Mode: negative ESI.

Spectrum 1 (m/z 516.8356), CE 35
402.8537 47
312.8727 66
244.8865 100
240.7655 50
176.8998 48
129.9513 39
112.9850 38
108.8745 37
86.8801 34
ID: Reads as inorganic or metal-containing ion. (p = 0.65) The spectrum may be mixed. tR 1.1 min.

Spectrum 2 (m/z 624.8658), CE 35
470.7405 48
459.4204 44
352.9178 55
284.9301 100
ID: Reads as inorganic or metal-containing ion. (p = 0.65) The spectrum may be mixed. tR 1.2 min.

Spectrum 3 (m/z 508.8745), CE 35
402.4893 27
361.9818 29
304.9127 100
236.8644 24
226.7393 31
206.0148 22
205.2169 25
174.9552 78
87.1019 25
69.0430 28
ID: Reads as inorganic or metal-containing ion. This scan alone may not settle the call. (p = 0.78) The spectrum may be mixed. tR 1.2 min.

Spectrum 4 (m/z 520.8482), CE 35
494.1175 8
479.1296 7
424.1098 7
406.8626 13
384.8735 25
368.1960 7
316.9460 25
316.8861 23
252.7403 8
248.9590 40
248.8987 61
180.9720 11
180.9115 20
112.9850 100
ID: Reads as inorganic or metal-containing ion. (p = 0.80) The spectrum may be mixed. tR 1.2 min.

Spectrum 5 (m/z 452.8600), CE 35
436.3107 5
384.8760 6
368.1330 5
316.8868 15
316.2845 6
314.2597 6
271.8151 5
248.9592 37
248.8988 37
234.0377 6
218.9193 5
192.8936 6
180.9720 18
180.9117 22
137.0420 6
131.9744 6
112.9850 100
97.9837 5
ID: Reads as inorganic or metal-containing ion. (p = 0.80) The spectrum may be mixed. tR 1.2 min.

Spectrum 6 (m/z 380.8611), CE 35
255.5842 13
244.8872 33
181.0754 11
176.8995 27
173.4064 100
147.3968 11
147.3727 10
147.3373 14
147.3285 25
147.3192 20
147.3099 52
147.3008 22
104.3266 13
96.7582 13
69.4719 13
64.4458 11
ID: Reads as inorganic or metal-containing ion. This scan alone may not settle the call. (p = 0.78) The spectrum may be mixed. tR 1.2 min.

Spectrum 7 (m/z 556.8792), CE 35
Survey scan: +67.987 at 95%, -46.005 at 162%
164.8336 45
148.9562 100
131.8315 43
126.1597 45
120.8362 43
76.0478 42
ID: Reads as inorganic or metal-containing ion. (p = 0.65). tR 1.3 min.

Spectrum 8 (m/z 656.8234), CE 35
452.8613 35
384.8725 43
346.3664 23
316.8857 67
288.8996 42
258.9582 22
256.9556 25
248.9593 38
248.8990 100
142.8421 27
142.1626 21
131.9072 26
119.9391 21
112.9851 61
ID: Reads as inorganic or metal-containing ion. (p = 0.80) The spectrum may be mixed. tR 1.3 min.

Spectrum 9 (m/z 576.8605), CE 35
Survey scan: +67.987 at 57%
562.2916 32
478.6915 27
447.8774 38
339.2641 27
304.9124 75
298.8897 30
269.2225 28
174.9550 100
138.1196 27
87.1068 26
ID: Reads as inorganic or metal-containing ion. This scan alone may not settle the call. (p = 0.78). tR 1.4 min.

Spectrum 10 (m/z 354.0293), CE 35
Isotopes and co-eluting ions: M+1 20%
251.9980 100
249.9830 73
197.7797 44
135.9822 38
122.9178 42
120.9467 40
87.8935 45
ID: Reads as inorganic or metal-containing ion. (p = 0.65). tR 1.4 min.

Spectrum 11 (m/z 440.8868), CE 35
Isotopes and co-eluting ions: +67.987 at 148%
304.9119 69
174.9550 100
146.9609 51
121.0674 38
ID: Reads as inorganic or metal-containing ion. This scan alone may not settle the call. (p = 0.78). tR 1.4 min.

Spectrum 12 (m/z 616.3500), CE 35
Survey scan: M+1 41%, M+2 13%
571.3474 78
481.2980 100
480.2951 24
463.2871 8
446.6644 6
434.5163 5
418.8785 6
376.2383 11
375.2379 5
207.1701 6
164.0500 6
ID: Formula candidates: C34H50NO9- (79% of fragment height). tR 1.4 min.

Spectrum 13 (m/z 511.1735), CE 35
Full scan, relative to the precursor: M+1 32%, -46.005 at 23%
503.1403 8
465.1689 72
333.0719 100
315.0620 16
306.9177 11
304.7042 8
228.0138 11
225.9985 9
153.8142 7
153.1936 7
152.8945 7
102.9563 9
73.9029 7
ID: Neutral losses: CH2O2 to 465.1689. Formula candidates: C26H27N2O9- (56% of fragment height); C23H31N2O9S- (56% of fragment height). tR 1.4 min.

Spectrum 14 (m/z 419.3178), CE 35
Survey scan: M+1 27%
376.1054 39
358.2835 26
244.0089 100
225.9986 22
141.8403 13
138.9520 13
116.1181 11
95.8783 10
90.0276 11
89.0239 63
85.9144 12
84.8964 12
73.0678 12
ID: No confident match or formula. tR 1.5 min.

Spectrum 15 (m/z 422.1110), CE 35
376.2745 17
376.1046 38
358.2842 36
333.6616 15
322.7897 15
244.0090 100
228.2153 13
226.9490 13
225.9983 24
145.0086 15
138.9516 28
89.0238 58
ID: Neutral losses: CH2O2 to 376.1046. The spectrum may be mixed. tR 1.5 min.

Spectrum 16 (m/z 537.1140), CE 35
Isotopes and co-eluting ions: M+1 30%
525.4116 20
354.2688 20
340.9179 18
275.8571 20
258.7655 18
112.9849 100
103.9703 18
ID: Reads as inorganic or metal-containing ion. (p = 0.65). tR 1.5 min.

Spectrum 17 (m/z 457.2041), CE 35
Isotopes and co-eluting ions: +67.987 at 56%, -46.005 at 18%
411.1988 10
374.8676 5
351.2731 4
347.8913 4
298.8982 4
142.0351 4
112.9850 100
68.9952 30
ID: Ion formula probably C20H38ClO7S-. Another ion of the same compound would help confirm this. Some main peaks are unassigned, so the spectrum may be mixed. tR 1.6 min.

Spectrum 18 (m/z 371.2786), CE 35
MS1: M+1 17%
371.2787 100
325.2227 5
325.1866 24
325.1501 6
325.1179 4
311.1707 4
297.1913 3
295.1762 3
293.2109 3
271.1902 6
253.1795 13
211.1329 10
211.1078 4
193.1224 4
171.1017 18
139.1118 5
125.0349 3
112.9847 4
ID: Ion C21H39O5-, likely [M-H]- of C21H40O5; structure open. tR 1.7 min.

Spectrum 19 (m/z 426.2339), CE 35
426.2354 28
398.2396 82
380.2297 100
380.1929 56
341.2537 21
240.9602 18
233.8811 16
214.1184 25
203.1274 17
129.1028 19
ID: Neutral losses: CO to 398.2396, CH2O2 to 380.2297, C2H6O to 380.1929. The spectrum may be mixed. tR 1.8 min.

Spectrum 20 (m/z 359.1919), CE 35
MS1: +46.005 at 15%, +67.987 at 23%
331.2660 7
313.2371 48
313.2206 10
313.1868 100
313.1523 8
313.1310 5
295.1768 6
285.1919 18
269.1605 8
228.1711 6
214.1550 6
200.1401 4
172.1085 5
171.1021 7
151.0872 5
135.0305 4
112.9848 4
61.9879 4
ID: Neutral losses: CH2O2 to 313.1868, C2H2O3 to 285.1919. tR 1.8 min.

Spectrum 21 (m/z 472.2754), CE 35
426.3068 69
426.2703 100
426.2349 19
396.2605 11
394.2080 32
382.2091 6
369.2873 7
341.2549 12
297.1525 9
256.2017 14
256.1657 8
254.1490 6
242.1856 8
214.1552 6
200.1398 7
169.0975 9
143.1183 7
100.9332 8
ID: Ion formula C21H38N5O7-; adduct and structure open. This scan alone may not settle the call. (p = 0.92) The spectrum may be mixed. tR 1.8 min.
Fragment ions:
143.1183 = C7H15N2O-
169.0975 = C8H13N2O2-
200.1398 = C9H18N3O2-
214.1552 = C10H20N3O2-
242.1856 = C12H24N3O2-
254.1490 = C12H20N3O3-
256.1657 = C12H22N3O3-
256.2017 = C13H26N3O2-
341.2549 = C17H33N4O3- loss of C4H5NO4
369.2873 = C19H37N4O3- loss of C2HNO4
382.2091 = C17H28N5O5- loss of C4H10O2
394.2080 = C18H28N5O5- loss of C3H10O2
396.2605 = C19H34N5O4- loss of C2H4O3
426.2349 = C19H32N5O6- loss of C2H6O
426.2703 = C20H36N5O5- loss of CH2O2

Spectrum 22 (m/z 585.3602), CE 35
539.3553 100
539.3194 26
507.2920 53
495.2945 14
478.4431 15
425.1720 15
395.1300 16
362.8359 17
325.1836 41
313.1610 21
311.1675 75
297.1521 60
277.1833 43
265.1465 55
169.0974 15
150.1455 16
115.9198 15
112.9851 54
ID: Ion formula probably C31H53O10-. Another ion of the same compound would help confirm this. (p = 0.79) The spectrum may be mixed. tR 1.8 min.
Fragment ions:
297.1521 = C12H25O8-
311.1675 = C13H27O8-
313.1610 = C23H21O-
325.1836 = C14H29O8-
495.2945 = C27H43O8- loss of C4H10O2
507.2920 = C28H43O8- loss of C3H10O2
539.3194 = C29H47O9- loss of C2H6O
539.3553 = C30H51O8- loss of CH2O2

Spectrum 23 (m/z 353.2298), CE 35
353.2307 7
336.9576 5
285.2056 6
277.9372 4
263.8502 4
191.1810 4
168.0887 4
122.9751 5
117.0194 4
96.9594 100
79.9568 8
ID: Ion formula C20H33O5-; adduct and structure open. This scan alone may not settle the call. The spectrum may be mixed. tR 1.8 min.

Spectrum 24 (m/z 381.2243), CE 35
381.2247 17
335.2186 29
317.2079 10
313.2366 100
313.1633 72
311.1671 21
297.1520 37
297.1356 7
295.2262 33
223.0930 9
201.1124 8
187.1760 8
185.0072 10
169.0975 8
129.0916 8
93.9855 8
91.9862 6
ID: Neutral losses: C5H8 to 313.1633. The spectrum may be mixed. tR 1.8 min.

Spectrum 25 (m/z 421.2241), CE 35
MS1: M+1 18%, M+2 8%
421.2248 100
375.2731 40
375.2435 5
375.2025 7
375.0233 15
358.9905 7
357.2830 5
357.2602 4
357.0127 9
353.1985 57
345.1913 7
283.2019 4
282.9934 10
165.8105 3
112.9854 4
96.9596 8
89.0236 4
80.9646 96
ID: Ion C20H37O7S-, likely [M-H]- of C20H38O7S; structure open. (p = 0.83). tR 1.8 min.
Ranked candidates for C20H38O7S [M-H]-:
0.26 Docusate, CCCCC(CC)COC(=O)CC(C(=O)OCC(CC)CCCC)S(=O)(=O)O
0.10 1,4-dioctoxy-1,4-dioxobutane-2-sulfonic acid, CCCCCCCCOC(=O)CC(C(=O)OCCCCCCCC)S(=O)(=O)O
0.08 2,3-bis(2-ethylhexyl)-2-sulfobutanedioic acid, CCCCC(CC)CC(C(=O)O)C(CC(CC)CCCC)(C(=O)O)S(=O)(=O)O
0.56 other
Fragment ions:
80.9646 = HO3S-
89.0236 = C3H5O3-
96.9596 = HO4S-
345.1913 = C17H29O7- loss of C3H8S
357.2602 = C20H37O5- loss of O2S
421.2248 = C20H37O7S- precursor

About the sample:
Sample origin: Homo sapiens
Instrument: Obitrap ID-X Tribrid
Study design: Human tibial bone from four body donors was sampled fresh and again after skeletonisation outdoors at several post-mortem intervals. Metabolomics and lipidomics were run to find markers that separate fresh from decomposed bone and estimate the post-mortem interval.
Sample metadata: material: tibial bone; decomposition stage: Fresh; clinical group: deceased body donor; time: 2-10 days (fresh, pre-placement); method: HILIC, negative ESI, metabolomics
Project: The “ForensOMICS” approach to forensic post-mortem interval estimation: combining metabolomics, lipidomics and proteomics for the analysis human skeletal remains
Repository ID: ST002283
